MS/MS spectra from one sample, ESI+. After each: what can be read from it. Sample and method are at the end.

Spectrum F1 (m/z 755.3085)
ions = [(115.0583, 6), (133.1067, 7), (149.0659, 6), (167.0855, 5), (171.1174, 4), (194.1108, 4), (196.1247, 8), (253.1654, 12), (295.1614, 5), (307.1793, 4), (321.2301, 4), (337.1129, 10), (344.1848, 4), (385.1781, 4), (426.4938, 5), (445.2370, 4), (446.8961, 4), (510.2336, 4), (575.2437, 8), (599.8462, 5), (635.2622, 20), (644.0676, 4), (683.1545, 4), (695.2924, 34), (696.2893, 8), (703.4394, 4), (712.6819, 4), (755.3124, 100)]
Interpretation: The ion is C34H52NaO17+. A better scan would help confirm this. Elutes at 288 s.

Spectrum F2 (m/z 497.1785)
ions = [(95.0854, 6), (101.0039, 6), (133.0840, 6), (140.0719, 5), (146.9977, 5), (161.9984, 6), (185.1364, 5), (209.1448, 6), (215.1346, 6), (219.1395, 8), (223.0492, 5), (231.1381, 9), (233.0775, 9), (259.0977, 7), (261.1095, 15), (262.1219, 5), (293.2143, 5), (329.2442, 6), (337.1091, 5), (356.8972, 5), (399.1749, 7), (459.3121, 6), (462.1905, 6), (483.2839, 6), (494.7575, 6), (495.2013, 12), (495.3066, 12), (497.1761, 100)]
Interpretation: Tentative composition C25H30NaO9+. A better scan would help confirm this. Elutes at 290 s.

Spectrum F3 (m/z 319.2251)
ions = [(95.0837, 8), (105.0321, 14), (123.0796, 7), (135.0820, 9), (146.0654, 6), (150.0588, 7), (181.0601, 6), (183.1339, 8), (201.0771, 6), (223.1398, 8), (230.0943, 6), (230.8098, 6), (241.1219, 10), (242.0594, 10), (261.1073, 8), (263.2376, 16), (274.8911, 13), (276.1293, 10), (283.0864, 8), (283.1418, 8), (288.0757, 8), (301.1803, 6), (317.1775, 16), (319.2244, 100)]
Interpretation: Tentative composition C20H31O3+. A better scan would help confirm this. Elutes at 290 s.

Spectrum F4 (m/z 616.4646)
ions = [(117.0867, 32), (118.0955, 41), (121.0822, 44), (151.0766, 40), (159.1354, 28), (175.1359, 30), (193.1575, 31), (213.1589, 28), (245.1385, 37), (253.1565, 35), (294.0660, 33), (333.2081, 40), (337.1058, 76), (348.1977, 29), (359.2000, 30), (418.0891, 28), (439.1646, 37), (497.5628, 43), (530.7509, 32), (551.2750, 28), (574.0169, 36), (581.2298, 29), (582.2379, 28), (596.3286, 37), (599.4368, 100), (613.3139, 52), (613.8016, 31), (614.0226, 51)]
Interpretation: Tentative composition C30H66NO11+. Another ion of the same compound would help confirm this. Much of the strong signal is not assigned to this ion. Elutes at 294 s.

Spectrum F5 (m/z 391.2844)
ions = [(107.0848, 4, "C8H11+"), (119.0844, 5, "C9H11+"), (131.0828, 5), (133.0998, 7), (145.0998, 20), (146.1068, 4), (149.1316, 10, "C11H17+"), (159.1160, 5, "C12H15+"), (161.1309, 4), (163.1510, 7), (171.1156, 4, "C13H15+"), (193.1233, 5), (199.1488, 10, "C15H19+ (loss of C9H20O4)"), (201.1573, 7), (213.1649, 6), (215.1826, 10), (261.1891, 5), (309.2577, 65, "C23H33+ (loss of CH6O4)"), (310.2586, 18), (319.2433, 9, "C24H31+ (loss of H8O4)"), (327.2653, 5), (337.2497, 16), (355.2202, 5), (355.2637, 84, "C24H35O2+ (loss of 2 H2O)"), (356.2653, 16), (373.2731, 100, "C24H37O3+ (loss of H2O)"), (374.2786, 23), (391.2844, 24, "C24H39O4+ precursor")]
Interpretation: The ion is C24H39O4+. A better scan would help confirm this. Elutes at 296 s.

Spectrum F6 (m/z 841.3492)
ions = [(131.0827, 10), (179.1073, 5, "C11H15O2+"), (181.0991, 6), (183.1134, 4), (262.1519, 5), (275.0398, 4, "C10H11O9+"), (278.8984, 5), (317.2078, 4, "C18H30NaO3+"), (380.1057, 4), (433.2321, 5, "C26H34NaO4+"), (435.2526, 7, "C28H35O4+"), (465.2168, 6, "C17H37O14+"), (471.1736, 6), (474.9012, 6), (533.2172, 5, "C22H38NaO13+"), (541.2406, 5, "C28H38NaO9+"), (554.3024, 6, "C27H47NaO10+•"), (601.2617, 7, "C30H42NaO11+"), (661.2706, 6), (662.2859, 8), (701.1756, 5), (721.3027, 7), (781.3348, 19), (782.3276, 6, "C36H55NaO17+•"), (829.4078, 5), (838.4640, 4), (839.4758, 5), (841.3436, 100, "C38H58NaO19+ precursor")]
Interpretation: Tentative composition C38H58NaO19+. A better scan would help confirm this. Elutes at 296 s.

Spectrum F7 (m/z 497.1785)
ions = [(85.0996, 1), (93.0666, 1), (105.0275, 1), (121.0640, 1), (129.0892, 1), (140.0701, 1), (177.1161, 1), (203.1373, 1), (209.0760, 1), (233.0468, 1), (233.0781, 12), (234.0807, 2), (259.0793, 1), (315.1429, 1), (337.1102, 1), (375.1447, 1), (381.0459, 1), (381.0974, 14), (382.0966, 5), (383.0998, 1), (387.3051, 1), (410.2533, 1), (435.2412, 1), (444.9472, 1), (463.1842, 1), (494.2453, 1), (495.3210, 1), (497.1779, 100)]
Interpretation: Tentative composition C25H30NaO9+. A better scan would help confirm this. Elutes at 297 s.

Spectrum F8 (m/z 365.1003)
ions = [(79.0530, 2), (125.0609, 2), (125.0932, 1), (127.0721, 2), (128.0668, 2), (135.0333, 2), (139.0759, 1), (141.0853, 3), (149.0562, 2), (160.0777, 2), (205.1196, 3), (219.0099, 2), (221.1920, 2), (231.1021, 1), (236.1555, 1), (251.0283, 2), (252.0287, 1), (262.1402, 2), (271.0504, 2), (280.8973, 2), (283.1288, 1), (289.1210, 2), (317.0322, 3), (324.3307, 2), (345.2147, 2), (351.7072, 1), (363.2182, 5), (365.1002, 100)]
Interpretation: Tentative composition C19H18NaO6+. A better scan would help confirm this. Elutes at 297 s.

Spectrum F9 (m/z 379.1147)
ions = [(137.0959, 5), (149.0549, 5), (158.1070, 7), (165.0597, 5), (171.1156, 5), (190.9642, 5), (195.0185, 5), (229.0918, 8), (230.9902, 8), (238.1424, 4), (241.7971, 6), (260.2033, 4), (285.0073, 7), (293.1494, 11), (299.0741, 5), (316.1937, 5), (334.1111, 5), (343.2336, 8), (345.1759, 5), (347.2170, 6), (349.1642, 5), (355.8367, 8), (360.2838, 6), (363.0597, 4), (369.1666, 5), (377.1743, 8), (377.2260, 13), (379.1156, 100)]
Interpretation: Tentative composition C20H20NaO6+. Elutes at 298 s.

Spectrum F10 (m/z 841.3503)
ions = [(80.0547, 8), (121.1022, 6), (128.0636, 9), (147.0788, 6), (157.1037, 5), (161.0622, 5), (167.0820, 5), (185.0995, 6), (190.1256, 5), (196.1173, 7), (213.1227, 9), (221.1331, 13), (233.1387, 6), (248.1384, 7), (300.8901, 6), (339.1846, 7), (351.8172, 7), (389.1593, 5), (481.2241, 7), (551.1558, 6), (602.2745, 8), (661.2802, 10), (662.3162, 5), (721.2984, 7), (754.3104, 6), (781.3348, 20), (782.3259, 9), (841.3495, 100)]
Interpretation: Tentative composition C38H58NaO19+. A better scan would help confirm this. Elutes at 299 s.

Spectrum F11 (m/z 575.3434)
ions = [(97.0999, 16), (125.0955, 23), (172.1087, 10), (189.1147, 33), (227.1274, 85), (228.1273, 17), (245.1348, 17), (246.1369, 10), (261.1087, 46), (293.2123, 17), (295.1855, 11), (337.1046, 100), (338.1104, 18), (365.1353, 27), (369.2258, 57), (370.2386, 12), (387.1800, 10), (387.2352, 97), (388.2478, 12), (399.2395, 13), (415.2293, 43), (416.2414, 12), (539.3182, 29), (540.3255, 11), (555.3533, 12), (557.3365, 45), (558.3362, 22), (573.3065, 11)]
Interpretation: Tentative composition C29H51O11+. A better scan would help confirm this. Elutes at 299 s.

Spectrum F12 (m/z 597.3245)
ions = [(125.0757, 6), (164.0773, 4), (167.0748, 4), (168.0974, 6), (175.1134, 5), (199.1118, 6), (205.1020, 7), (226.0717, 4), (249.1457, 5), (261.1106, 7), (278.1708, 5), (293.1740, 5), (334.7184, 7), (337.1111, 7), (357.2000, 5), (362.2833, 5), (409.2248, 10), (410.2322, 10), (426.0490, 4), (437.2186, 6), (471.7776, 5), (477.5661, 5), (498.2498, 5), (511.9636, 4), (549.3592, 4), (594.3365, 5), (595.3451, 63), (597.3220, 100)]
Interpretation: The ion is C29H50NaO11+. A better scan would help confirm this. Elutes at 299 s.

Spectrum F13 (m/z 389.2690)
ions = [(111.0765, 5), (133.1049, 8), (145.1015, 7, "C11H13+"), (147.1166, 35, "C11H15+"), (148.1288, 6), (163.0755, 7, "C10H11O2+"), (171.1121, 6), (187.1430, 8), (199.1493, 17), (203.1378, 7), (211.1463, 10), (213.1600, 9), (255.1774, 5), (307.1473, 5), (307.2379, 15), (309.2573, 16, "C23H33+ (loss of CH4O4)"), (325.2534, 52, "C23H33O+ (loss of CH2O2 + H2O)"), (326.2547, 9), (335.2426, 10), (353.2430, 25), (354.2465, 18), (355.2653, 13), (371.2043, 8), (371.2585, 100, "C24H35O3+ (loss of H2O)"), (372.2569, 30), (373.2701, 9), (387.3062, 6), (389.2731, 7)]
Interpretation: The ion is C24H37O4+. A better scan would help confirm this. Elutes at 299 s.
Chance of each structure for C24H36O4 [M+H]+: 3,12-Diketocholanic acid, CC(CCC(=O)O)C1CCC2C3CCC4CC(=O)CCC4(C)C3CC(=O)C12C: 0.28 | none of these: 0.72

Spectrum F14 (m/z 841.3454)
ions = [(129.0715, 6), (153.0870, 5), (162.1039, 5, "C11H14O+•"), (192.0974, 5), (195.1115, 8), (197.1379, 6), (204.0944, 7), (221.1285, 12), (256.1033, 5), (279.1757, 10), (305.1119, 7), (362.1707, 6), (365.1478, 8), (371.2739, 5, "C28H35+"), (399.2199, 8, "C17H35O10+"), (446.2233, 7), (541.2226, 8, "C24H38NaO12+"), (541.2653, 6, "C27H41O11+"), (601.2595, 16, "C30H42NaO11+"), (719.3931, 10), (721.3365, 8, "C35H54NaO14+ (loss of C3H4O5)"), (722.2951, 7), (732.2300, 5), (781.3292, 23, "C38H53O17+ (loss of H5NaO2)"), (782.3292, 11, "C36H55NaO17+•"), (783.3525, 8), (839.3440, 7), (841.3461, 100)]
Interpretation: Tentative composition C38H58NaO19+. A better scan would help confirm this. Elutes at 300 s.

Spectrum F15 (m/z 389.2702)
ions = [(115.0387, 7, "C5H7O3+"), (121.1084, 6), (145.0966, 9), (147.1167, 20, "C11H15+"), (157.1079, 6), (199.1527, 6), (215.1844, 8), (241.1465, 6), (243.9979, 7), (245.1586, 8), (271.2610, 6), (298.0253, 6), (307.2041, 6, "C22H27O+ (loss of C2H10O3)"), (307.2438, 6), (309.2559, 8, "C23H33+ (loss of CH4O4)"), (325.0936, 7), (325.2161, 6, "C22H29O2+ (loss of C2H8O2)"), (325.2503, 17, "C23H33O+ (loss of CH2O2 + H2O)"), (335.2390, 11), (353.2469, 13, "C24H33O2+ (loss of 2 H2O)"), (355.2708, 7), (371.1804, 13), (371.2586, 100, "C24H35O3+ (loss of H2O)"), (372.2631, 22), (373.2713, 6), (387.1922, 9), (387.2582, 6), (389.2740, 14)]
Interpretation: Ion C24H37O4+, likely [M+H]+ of C24H36O4; structure open. Likely class: Steroids and steroid derivatives. Elutes at 301 s.
Chance of each structure for C24H36O4 [M+H]+: 3,12-Diketocholanic acid, CC(CCC(=O)O)C1CCC2C3CCC4CC(=O)CCC4(C)C3CC(=O)C12C: 0.22 | 7,12-Dioxo-5beta-cholan-24-oic acid, CC(CCC(=O)O)C1CCC2C3C(=O)CC4CCCCC4(C)C3CC(=O)C12C: 0.12 | 3beta-Hydroxy-11-oxo-5beta-chol-8-en-24-oic Acid, CC(CCC(=O)O)C1CCC2C3=C(C(=O)CC21C)C1(C)CCC(O)CC1CC3: 0.11 | 3alpha-Hydroxy-15-oxo-5beta-chol-8-en-24-oic Acid, CC(CCC(=O)O)C1CC(=O)C2C3=C(CCC21C)C1(C)CCC(O)CC1CC3: 0.05 | none of these: 0.50

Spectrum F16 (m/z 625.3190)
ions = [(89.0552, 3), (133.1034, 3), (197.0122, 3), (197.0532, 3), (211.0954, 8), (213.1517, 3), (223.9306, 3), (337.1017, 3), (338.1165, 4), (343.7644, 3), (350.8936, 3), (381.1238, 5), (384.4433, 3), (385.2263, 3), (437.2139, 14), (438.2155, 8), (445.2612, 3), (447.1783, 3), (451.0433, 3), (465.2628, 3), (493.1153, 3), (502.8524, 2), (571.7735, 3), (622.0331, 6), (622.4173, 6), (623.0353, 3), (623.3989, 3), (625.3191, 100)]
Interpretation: Tentative composition C30H50NaO12+. A better scan would help confirm this. Elutes at 305 s.

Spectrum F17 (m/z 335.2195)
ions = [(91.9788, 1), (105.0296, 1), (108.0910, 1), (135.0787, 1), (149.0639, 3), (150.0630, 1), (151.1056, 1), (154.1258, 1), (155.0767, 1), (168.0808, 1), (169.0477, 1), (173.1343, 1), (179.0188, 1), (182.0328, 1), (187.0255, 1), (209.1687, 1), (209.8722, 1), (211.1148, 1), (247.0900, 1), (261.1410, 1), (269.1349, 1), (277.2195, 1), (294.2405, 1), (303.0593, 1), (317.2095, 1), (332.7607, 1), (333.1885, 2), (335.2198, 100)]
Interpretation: Tentative composition C18H32NaO4+. A better scan would help confirm this. Elutes at 306 s.

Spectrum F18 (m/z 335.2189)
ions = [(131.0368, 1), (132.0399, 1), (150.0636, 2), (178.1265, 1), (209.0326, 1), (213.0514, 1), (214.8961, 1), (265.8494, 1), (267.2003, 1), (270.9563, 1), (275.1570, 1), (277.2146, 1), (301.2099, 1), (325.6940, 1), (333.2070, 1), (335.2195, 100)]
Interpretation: The ion is C18H32NaO4+. A better scan would help confirm this. Elutes at 307 s.

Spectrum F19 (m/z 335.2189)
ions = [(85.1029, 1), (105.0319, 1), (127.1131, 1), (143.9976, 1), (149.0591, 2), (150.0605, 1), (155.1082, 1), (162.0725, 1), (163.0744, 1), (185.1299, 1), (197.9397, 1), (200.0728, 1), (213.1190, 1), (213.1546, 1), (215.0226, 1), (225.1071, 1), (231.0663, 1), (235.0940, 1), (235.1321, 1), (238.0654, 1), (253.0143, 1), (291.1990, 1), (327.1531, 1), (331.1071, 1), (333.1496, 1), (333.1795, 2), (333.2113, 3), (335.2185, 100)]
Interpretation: The ion is C18H32NaO4+. A better scan would help confirm this. Elutes at 308 s.

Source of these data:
Organism or sample type: Homo sapiens
Instrument: maXis
Preparation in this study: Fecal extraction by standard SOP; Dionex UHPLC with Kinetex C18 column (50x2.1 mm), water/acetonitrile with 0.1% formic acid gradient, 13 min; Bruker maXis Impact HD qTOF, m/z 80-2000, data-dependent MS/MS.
Material: feces
Title: Danone fermentation study
